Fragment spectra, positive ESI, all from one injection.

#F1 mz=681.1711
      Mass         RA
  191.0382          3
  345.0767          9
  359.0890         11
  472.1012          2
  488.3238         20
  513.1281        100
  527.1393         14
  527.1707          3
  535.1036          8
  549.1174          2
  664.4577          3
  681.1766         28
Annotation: No confident match or formula. Retention 356 s.

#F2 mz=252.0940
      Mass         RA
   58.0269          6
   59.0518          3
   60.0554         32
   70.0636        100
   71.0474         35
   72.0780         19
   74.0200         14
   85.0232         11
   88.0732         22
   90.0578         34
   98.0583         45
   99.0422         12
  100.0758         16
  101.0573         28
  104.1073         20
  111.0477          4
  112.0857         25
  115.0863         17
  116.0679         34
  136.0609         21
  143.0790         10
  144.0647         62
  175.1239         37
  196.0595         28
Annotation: Fragments with one fitting formula: 115.0863 C5H11N2O+, 104.1073 C5H14NO+, 88.0732 C4H10NO+, 70.0636 C4H8N+, 58.0269 C2H4NO+. Retention 355 s.

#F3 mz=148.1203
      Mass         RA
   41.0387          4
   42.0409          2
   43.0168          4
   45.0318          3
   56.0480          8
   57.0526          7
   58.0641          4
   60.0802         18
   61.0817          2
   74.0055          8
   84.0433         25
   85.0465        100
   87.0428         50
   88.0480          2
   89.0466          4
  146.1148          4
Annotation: No confident match or formula. Retention 359 s.

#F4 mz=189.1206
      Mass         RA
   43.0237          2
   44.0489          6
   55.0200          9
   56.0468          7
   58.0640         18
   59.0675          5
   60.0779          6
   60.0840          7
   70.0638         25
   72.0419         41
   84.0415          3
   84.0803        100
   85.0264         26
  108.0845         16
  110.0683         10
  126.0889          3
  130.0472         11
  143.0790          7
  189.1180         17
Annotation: Mass differences fit C3H9N to 130.0472. Fragments with one fitting formula: 70.0638 C4H8N+, 58.0640 C3H8N+. Retention 355 s.

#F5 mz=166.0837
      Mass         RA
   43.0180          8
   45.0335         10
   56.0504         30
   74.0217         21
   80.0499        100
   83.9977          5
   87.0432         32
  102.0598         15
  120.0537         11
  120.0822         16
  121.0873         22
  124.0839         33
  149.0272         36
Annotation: Fragments with one fitting formula: 87.0432 C4H7O2+, 74.0217 C2H4NO2+, 56.0504 C3H6N+, 45.0335 C2H5O+, 43.0180 C2H3O+. Retention 358 s.

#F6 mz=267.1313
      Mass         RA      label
   60.0436          3
   67.0533          4    C5H7+
   72.0401          4
   84.0793        100  C5H10N+
   85.0617          6
   86.0936         10
   95.0591          4
   96.0411         16
   98.0659          3
   98.9849          3
  102.0897          6 C5H12NO+
  110.0602          3
  122.0609          4
  126.0896         19 C7H12NO+
  130.0848         40 C6H12NO2+
  154.0883          3
  180.0981          8
  225.1232          9 C11H17N2O3+
  267.1311         40 C13H19N2O4+ precursor
Annotation: C13H19N2O4+; most likely C13H18N2O4 as [M+H]+. No structure assigned. Likely class: Carboxylic acids and derivatives. Retention 358 s.
Chance of each structure for C13H18N2O4 [M+H]+: 0.12 CC(=O)NC(CCCCn1ccc(=O)cc1)C(=O)O (in silico); 0.03 CC(=O)NC(CCCC[n+]1cccc(O)c1)C(=O)[O-] (in silico); 0.85 something else

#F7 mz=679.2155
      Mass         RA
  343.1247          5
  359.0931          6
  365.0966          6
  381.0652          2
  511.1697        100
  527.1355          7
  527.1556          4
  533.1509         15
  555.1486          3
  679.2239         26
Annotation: Candidate ion formulas, none certain: C27H39N2O18+ 0.29. Retention 354 s.

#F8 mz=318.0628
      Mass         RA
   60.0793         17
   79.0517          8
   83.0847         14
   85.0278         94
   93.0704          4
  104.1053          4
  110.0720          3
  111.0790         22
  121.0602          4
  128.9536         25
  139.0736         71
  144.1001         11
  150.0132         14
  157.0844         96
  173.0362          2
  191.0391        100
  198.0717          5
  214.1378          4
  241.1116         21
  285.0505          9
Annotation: Fragments with one fitting formula: 83.0847 C6H11+, 60.0793 C3H10N+. Retention 357 s.

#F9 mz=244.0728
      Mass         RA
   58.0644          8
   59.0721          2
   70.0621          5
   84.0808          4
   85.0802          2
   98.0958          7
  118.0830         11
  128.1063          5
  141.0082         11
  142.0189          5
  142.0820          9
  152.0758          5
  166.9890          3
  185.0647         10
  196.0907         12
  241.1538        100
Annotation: Fragments with one fitting formula: 98.0958 C6H12N+, 58.0644 C3H8N+. Retention 358 s.

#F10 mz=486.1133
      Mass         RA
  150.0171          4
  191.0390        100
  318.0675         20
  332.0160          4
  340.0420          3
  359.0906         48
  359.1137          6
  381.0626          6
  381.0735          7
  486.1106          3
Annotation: Candidate ion formulas, none certain: C27H20NO8+ 0.11; C19H24N3O10S+ 0.10. Retention 357 s.

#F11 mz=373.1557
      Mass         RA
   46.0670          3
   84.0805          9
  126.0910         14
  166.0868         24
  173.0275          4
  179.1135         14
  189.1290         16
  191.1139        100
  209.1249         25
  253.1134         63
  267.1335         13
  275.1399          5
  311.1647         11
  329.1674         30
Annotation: Mass differences fit CO2 to 329.1674. Fragments with one fitting formula: 84.0805 C5H10N+. Candidate ion formulas, none certain: C20H22FN2O4+ 0.11. Retention 354 s.

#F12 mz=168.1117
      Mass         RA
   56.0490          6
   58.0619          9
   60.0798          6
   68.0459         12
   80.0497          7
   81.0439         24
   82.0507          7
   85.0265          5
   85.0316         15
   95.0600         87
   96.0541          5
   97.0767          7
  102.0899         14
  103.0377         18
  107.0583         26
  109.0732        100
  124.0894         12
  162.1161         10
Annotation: C8H14N3O+; most likely C8H13N3O as [M+H]+. No structure assigned. Retention 357 s.

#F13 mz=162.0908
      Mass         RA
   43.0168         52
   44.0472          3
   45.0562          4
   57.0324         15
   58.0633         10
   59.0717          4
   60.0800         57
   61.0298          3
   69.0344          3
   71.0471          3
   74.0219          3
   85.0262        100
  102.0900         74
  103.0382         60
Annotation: Fragments with one fitting formula: 57.0324 C3H5O+, 43.0168 C2H3O+. Retention 357 s.

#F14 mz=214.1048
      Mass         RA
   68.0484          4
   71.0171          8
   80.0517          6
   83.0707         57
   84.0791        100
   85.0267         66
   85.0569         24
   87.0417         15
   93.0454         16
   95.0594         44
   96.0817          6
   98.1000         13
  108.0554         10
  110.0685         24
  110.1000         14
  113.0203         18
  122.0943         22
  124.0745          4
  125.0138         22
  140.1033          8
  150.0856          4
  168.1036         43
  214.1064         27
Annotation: Fragments with one fitting formula: 87.0417 C4H7O2+, 84.0791 C5H10N+. Candidate ion formulas, none certain: C10H16NO4+ 0.23. Retention 358 s.

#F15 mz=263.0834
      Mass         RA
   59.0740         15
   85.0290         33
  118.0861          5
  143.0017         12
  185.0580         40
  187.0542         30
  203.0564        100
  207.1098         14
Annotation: Fragments with one fitting formula: 118.0861 C5H12NO2+, 85.0290 C4H5O2+. Retention 358 s.

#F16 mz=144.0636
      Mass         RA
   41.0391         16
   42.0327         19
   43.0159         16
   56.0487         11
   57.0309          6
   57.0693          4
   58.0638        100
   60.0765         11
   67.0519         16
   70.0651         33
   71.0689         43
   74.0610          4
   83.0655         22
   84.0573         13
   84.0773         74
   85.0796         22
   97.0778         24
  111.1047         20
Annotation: Ion formula probably C6H10NO3+. Possibly formed in the source. Retention 355 s.

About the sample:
Study design: Metabolites in vinegar were profiled by UPLC-QTOF-MS.
Preparation in this study: UPLC-QTOF-MS of vinegar, positive mode.
Run type: pooled QC
Method: positive mode UPLC-QTOF
Dataset: Analysis of metabolites in vinegar using UPLC-Qtof-MS
Keywords: vinegar
